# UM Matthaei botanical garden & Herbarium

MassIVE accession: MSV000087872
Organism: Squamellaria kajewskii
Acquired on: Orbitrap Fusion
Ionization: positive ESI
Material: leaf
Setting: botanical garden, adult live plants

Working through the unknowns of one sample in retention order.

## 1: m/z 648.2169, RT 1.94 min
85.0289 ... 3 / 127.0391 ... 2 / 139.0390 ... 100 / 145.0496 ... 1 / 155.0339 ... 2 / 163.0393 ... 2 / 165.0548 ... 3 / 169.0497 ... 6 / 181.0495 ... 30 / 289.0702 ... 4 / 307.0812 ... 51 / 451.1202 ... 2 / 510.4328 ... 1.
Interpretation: By mass alone: 169.0497 C8H9O4+, 139.0390 C7H7O3+.

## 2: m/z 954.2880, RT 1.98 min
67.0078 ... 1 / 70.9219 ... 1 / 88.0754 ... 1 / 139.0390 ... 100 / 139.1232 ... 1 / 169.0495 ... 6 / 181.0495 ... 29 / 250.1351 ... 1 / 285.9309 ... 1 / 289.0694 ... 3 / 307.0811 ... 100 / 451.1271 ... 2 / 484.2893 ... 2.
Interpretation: Tentative composition C42H52NO24+. This ion alone may not settle the call.
Assigned peaks: 307.0811 C15H15O7+; 181.0495 C9H9O4+; 169.0495 C8H9O4+; 139.0390 C7H7O3+

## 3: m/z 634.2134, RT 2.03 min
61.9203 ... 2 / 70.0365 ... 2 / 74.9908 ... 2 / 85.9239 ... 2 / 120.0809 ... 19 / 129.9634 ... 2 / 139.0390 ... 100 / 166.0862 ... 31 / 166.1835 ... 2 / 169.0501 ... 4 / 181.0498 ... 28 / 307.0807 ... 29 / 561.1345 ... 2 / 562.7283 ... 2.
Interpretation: Ranked ion formulas (unconfirmed): C30H36NO14+ (score 0.83, explains 75%). Under C30H36NO14+: main product ions: 307.0807 C15H15O7+, 181.0498 C9H9O4+, 166.0862 C9H12NO2+, 139.0390 C7H7O3+.

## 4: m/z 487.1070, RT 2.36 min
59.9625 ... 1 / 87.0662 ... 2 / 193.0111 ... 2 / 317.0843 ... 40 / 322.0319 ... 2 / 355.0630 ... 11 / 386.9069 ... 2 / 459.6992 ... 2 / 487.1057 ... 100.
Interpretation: Tentative composition C18H24NaO14+.
Assigned peaks: 487.1057 precursor; 355.0630 C13H16NaO10+; 317.0843 C11H18NaO9+; 193.0111 C7H6NaO5+
Candidates for C18H24O14 [M+Na]+, with the chance of each: O=C(O)c1cc(O)c(O)c(OC2OC(COC3OCC(O)(CO)C3O)C(O)C(O)C2O)c1 0.09; O=C(OC1OC(COC2OCC(O)(CO)C2O)C(O)C(O)C1O)c1cc(O)c(O)c(O)c1 (in silico) 0.04; something else 0.87

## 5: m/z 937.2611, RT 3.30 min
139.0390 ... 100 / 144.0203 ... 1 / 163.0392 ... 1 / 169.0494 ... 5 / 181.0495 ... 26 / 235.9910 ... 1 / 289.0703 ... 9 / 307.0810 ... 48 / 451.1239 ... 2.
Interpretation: Tentative composition C42H49O24+.
Assigned peaks: 307.0810 C15H15O7+; 289.0703 C15H13O6+; 181.0495 C9H9O4+; 169.0494 C8H9O4+; 139.0390 C7H7O3+

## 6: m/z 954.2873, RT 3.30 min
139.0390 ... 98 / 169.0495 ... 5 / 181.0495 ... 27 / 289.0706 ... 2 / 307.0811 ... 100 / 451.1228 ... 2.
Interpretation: Tentative composition C42H52NO24+. This ion alone may not settle the call.
Assigned peaks: 307.0811 C15H15O7+; 181.0495 C9H9O4+; 169.0495 C8H9O4+; 139.0390 C7H7O3+

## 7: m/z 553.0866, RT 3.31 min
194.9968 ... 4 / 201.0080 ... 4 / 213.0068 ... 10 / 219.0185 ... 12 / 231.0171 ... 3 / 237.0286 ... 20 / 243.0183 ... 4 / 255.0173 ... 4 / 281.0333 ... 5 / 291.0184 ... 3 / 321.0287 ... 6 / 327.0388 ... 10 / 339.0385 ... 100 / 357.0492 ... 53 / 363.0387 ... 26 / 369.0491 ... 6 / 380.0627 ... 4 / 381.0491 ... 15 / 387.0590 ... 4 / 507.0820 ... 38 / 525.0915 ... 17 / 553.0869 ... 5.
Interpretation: Mass differences fit CO to 525.0915, CH2O2 to 507.0820.

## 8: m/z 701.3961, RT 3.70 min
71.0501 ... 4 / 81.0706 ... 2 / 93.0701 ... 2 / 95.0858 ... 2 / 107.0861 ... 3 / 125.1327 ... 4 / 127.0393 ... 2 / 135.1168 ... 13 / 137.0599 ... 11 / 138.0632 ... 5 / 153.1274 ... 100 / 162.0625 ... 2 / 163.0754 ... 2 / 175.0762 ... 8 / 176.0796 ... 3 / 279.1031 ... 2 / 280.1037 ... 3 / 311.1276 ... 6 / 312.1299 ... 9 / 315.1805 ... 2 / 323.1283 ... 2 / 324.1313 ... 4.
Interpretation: By mass alone: 153.1274 C10H17O+, 137.0599 C8H9O2+, 135.1168 C10H15+.
